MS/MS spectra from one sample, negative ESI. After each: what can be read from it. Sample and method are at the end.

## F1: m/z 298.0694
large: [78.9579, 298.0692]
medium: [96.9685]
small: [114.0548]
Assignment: [M-H]- of C9H18NO8P; best candidate, uncertain: O=C(O)C1CCCN1CC(O)C(O)COP(=O)(O)O. Estimated probability 0.60. It comes off at 81 s. Collision energy 40.
Annotated peaks: 78.9579 O3P-; 96.9685 H2O4P-; 114.0548 C5H8NO2-; 298.0692 C9H17NO8P- precursor
Chance of each structure for C9H18NO8P [M-H]-: O=C(O)C1CCCN1CC(O)C(O)COP(=O)(O)O, p=0.60; Phosphopantothenic acid, CC(C)(COP(=O)(O)O)C(O)C(=O)NCCC(=O)O, p=0.03; not listed, p=0.37

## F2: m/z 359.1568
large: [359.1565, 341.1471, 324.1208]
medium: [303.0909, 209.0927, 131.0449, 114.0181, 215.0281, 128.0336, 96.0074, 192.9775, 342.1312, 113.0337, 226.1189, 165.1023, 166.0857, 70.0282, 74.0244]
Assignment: Ion C14H23N4O7-, likely [M-H]- of C14H24N4O7; structure open. It comes off at 81 s. Collision energy 40.

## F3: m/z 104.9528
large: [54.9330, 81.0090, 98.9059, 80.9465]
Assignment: Reads as inorganic or metal-containing ion. Estimated probability 0.65. It comes off at 83 s. Collision energy 40.

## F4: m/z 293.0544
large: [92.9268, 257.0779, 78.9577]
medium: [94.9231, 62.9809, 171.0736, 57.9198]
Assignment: Reads as inorganic or metal-containing ion. Estimated probability 0.80. It comes off at 84 s. Collision energy 40.

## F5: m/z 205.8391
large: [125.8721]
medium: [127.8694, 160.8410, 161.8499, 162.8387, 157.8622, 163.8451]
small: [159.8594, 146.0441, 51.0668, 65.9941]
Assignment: Reads as inorganic or metal-containing ion. Estimated probability 0.80. It comes off at 85 s. Collision energy 40.

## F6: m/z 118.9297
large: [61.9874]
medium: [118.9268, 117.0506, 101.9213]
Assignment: Reads as inorganic or metal-containing ion. This scan alone may not settle the call. Estimated probability 0.78. It comes off at 88 s. Collision energy 40.

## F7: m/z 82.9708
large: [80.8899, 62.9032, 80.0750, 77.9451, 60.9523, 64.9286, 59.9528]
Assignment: Reads as inorganic or metal-containing ion. Estimated probability 0.65. It comes off at 89 s. Collision energy 40.

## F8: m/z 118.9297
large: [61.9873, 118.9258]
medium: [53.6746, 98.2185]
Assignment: Reads as inorganic or metal-containing ion. This scan alone may not settle the call. Estimated probability 0.78. It comes off at 91 s. Collision energy 40.

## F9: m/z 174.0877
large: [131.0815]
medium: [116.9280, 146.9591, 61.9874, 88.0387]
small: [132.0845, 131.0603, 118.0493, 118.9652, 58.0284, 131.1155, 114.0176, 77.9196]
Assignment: Tentative composition C6H12N3O3-. This scan alone may not settle the call. Estimated probability 0.88. It comes off at 95 s. Collision energy 40.
Annotated peaks: 118.0493 C4H8NO3-; 131.0815 C5H11N2O2-

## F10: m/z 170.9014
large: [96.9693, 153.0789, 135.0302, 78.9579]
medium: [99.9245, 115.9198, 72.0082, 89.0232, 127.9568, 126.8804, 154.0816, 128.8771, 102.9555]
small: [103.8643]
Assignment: Reads as inorganic or metal-containing ion. Estimated probability 0.80. The spectrum may be mixed. It comes off at 100 s. Collision energy 40.

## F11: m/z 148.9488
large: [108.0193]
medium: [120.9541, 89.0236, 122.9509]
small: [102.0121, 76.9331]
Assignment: Reads as inorganic or metal-containing ion. Estimated probability 0.80. It comes off at 100 s. Collision energy 40.

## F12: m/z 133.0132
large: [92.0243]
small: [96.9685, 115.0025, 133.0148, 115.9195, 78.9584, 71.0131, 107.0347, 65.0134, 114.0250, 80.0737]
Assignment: Unknown. The spectrum may be mixed. It comes off at 101 s. Collision energy 40.

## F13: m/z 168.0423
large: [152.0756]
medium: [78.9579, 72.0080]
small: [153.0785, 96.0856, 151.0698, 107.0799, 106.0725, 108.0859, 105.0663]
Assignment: Tentative composition C4H11NO4P-. Another ion of the same compound would help confirm this. Some main peaks are unassigned, so the spectrum may be mixed. It comes off at 102 s. Collision energy 40.

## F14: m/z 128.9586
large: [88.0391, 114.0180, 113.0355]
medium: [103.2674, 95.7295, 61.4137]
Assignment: Tentative composition C3HN2S2-. This scan alone may not settle the call. Some main peaks are unassigned, so the spectrum may be mixed. It comes off at 103 s. Collision energy 40.

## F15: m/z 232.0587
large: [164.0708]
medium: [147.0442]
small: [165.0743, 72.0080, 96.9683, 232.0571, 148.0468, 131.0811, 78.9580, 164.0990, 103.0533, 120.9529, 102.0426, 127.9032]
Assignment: [M-H+HCOONa]- of C9H11NO2, probably Phenylalanine, NC(Cc1ccccc1)C(=O)O. Another ion of the same compound would help confirm this. Estimated probability 0.87. It comes off at 105 s. Collision energy 40.
Annotated peaks: 72.0080 C2H2NO2-; 147.0442 C9H7O2- (piece *C(Cc1ccccc1)C(=O)O); 164.0708 C9H10NO2-; 232.0571 C10H11NNaO4- precursor

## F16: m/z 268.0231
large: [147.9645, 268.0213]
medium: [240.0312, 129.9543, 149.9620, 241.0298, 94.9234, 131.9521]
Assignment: Reads as inorganic or metal-containing ion. Estimated probability 0.80. It comes off at 106 s. Collision energy 40.

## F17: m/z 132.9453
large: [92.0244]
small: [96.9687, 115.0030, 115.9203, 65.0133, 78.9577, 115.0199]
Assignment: Not annotated. The spectrum may be mixed. It comes off at 109 s. Collision energy 40.

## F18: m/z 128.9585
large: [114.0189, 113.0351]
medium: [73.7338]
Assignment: Tentative composition C3HN2S2-. This scan alone may not settle the call. Some main peaks are unassigned, so the spectrum may be mixed. It comes off at 110 s. Collision energy 40.

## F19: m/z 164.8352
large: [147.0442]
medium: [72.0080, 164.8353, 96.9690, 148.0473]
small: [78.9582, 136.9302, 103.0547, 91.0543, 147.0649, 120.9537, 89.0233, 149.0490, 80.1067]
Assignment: Unknown. The spectrum may be mixed. It comes off at 110 s. Collision energy 40.

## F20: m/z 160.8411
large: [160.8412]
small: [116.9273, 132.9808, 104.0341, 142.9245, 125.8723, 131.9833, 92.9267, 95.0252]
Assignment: Reads as inorganic or metal-containing ion. Estimated probability 0.80. It comes off at 111 s. Collision energy 40.

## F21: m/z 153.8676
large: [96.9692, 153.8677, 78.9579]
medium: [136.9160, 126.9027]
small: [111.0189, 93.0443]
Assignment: Reads as inorganic or metal-containing ion. Estimated probability 0.80. It comes off at 112 s. Collision energy 40.

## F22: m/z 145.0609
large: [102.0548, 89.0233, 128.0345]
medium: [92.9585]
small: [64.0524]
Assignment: Ion C5H9N2O3-, likely [M-H]- of C5H10N2O3; structure open. Estimated probability 0.86. It comes off at 115 s. Collision energy 40.
Annotated peaks: 89.0233 C3H5O3-; 102.0548 C4H8NO2-; 128.0345 C5H6NO3-

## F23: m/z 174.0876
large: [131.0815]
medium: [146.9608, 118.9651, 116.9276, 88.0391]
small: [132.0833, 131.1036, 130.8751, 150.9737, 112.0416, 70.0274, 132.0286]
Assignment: Losses from the precursor: HNCO to 131.0815. It comes off at 119 s. Collision energy 40.

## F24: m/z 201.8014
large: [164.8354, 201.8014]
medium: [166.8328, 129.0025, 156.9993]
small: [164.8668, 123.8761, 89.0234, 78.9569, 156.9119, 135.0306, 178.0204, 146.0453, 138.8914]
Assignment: Reads as inorganic or metal-containing ion. This scan alone may not settle the call. Estimated probability 0.78. It comes off at 120 s. Collision energy 40.

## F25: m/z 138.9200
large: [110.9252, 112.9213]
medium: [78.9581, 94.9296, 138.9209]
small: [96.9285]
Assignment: Reads as inorganic or metal-containing ion. Estimated probability 0.80. It comes off at 121 s. Collision energy 40.

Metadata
Organism: Homo sapiens
Mass spectrometer: Thermo Q Exactive HF-X Orbitrap
This injection: strain: SNU-668 Erastin-resistant; genotype: non-targeting control shRNA; method: negative ion mode; material: gastric cancer cells; sample source: NC5; chromatography: Reversed phase; ACQUITY UPLC HSS T3 (100 x 2.1 mm, 1.8 µm)
Project: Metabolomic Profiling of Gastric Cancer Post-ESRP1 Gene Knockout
